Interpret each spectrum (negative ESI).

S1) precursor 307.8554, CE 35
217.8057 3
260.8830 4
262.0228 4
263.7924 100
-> Reads as inorganic or metal-containing ion. (p = 0.65). Elutes at 7.0 min.

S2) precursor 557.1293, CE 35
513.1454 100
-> Formula candidates: C20H30O16P-, score 0.15; C31H27O6P2-, score 0.12. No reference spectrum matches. Elutes at 7.1 min.

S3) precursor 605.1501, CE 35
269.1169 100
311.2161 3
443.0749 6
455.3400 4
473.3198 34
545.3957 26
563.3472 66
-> Best ion formula, uncertain: C28H29O15-. Much of the strong signal is not assigned to this ion. Elutes at 7.1 min.

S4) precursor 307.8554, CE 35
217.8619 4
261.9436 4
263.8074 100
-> Reads as inorganic or metal-containing ion. (p = 0.65). Elutes at 7.1 min.

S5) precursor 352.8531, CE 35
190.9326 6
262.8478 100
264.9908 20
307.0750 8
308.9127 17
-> Reads as inorganic or metal-containing ion. (p = 0.65). Elutes at 7.2 min.

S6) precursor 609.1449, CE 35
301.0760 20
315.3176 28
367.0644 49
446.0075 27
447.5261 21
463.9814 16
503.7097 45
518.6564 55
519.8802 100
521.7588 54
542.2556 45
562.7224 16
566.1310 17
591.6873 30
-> Best ion formula, uncertain: C27H29O16-. Much of the strong signal is not assigned to this ion. Elutes at 7.2 min.

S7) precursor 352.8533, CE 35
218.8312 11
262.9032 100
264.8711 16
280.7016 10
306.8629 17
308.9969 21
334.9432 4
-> Reads as inorganic or metal-containing ion. (p = 0.65). Elutes at 7.2 min.

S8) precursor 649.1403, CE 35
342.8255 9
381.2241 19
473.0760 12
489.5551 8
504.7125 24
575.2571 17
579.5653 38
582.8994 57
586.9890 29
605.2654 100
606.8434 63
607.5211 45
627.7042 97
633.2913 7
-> Reads as inorganic or metal-containing ion. (p = 0.65). Elutes at 7.3 min.

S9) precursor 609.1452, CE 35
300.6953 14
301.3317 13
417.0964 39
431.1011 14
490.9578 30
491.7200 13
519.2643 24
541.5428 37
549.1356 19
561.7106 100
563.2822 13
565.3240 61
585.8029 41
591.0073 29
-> Best ion formula, uncertain: C27H29O16-. Much of the strong signal is not assigned to this ion. Elutes at 7.3 min.

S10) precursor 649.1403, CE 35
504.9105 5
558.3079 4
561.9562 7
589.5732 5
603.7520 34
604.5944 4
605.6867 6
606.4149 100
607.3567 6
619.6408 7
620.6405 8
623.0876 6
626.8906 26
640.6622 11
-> Reads as inorganic or metal-containing ion. (p = 0.65). Elutes at 7.3 min.

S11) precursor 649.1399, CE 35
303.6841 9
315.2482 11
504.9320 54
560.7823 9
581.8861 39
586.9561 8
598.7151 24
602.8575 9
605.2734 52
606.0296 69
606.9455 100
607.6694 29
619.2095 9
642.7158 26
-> Reads as inorganic or metal-containing ion. (p = 0.65). Elutes at 7.3 min.

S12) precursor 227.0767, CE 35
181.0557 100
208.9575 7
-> The ion is C7H15O8-. This scan alone may not settle the call. Much of the strong signal is not assigned to this ion. Elutes at 7.4 min.

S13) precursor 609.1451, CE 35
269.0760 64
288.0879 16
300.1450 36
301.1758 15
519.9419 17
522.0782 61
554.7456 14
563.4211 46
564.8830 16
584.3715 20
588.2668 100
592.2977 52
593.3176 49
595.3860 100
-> Best ion formula, uncertain: C27H29O16-. This scan alone may not settle the call. Much of the strong signal is not assigned to this ion. Elutes at 7.4 min.

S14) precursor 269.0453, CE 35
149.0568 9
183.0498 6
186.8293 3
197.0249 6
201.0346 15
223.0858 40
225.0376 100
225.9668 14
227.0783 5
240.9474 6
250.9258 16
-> Best ion formula, uncertain: C15H9O5-. Much of the strong signal is not assigned to this ion. Elutes at 7.4 min.

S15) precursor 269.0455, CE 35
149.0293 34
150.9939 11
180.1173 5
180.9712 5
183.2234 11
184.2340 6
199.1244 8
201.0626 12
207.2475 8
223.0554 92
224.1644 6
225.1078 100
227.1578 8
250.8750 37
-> Best ion formula, uncertain: C15H9O5-. This scan alone may not settle the call. Much of the strong signal is not assigned to this ion. Elutes at 7.5 min.

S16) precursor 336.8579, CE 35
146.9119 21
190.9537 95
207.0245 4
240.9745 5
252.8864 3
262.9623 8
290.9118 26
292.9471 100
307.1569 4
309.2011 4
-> Reads as inorganic or metal-containing ion. (p = 0.65). Elutes at 7.5 min.

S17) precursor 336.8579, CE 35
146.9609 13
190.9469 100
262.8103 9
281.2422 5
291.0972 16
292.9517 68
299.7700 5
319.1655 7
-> Reads as inorganic or metal-containing ion. (p = 0.80). Elutes at 7.6 min.

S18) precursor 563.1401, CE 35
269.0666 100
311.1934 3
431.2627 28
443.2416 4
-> Best ion formula, uncertain: C26H27O14-. (p = 0.63) The spectrum may be mixed. Elutes at 7.7 min.
Peak formulas, by exact mass: 269.0666 C12H13O7-

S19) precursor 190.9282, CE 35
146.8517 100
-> Reads as inorganic or metal-containing ion. (p = 0.65) The spectrum may be mixed. Elutes at 7.7 min.

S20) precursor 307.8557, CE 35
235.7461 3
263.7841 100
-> Reads as inorganic or metal-containing ion. (p = 0.65). Elutes at 7.7 min.

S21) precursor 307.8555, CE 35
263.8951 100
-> Reads as inorganic or metal-containing ion. (p = 0.65). Elutes at 7.8 min.

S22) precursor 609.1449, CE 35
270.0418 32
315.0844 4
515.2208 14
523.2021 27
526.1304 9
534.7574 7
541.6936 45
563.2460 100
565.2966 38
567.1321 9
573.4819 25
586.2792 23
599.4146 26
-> Best ion formula, uncertain: C27H29O16-. Much of the strong signal is not assigned to this ion. Elutes at 7.8 min.

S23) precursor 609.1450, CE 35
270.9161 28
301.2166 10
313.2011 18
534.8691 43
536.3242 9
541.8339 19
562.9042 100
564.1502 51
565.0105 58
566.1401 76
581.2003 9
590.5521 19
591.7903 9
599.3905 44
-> Best ion formula, uncertain: C27H29O16-. Much of the strong signal is not assigned to this ion. Elutes at 7.9 min.

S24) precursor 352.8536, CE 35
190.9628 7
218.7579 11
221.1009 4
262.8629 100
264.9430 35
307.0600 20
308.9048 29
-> Reads as inorganic or metal-containing ion. (p = 0.65). Elutes at 7.9 min.

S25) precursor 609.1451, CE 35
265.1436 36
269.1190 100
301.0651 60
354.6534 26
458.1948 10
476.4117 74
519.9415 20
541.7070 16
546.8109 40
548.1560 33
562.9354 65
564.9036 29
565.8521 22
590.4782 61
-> Best ion formula, uncertain: C27H29O16-. Much of the strong signal is not assigned to this ion. Elutes at 7.9 min.

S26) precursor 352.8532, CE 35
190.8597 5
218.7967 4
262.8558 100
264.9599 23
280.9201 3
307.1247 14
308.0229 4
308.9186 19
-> Reads as inorganic or metal-containing ion. (p = 0.65). Elutes at 7.9 min.

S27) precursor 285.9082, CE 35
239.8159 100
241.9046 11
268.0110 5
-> Reads as inorganic or metal-containing ion. (p = 0.65). Elutes at 8.0 min.

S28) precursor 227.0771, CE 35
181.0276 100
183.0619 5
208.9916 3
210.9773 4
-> Best ion formula, uncertain: C7H15O8-. This ion alone may not settle the call. Much of the strong signal is not assigned to this ion. Elutes at 8.1 min.

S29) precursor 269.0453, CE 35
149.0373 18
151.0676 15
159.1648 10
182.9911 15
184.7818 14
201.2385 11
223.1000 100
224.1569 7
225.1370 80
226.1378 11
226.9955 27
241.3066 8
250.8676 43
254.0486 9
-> Best ion formula, uncertain: C15H9O5-. This scan alone may not settle the call. Much of the strong signal is not assigned to this ion. Elutes at 8.1 min.

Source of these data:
Listed for the study as a whole: Petroselinum crispum, blank sample
Mass spectrometer: LTQ-FT (Thermo Fisher Scientific)
Run details: organism: Petroselinum crispum; treatment: cultivation shelf grown, 15N labeled; cultivar: Paramount; tissue: shoot
Title: LC-MS analysis of parsley
Accession: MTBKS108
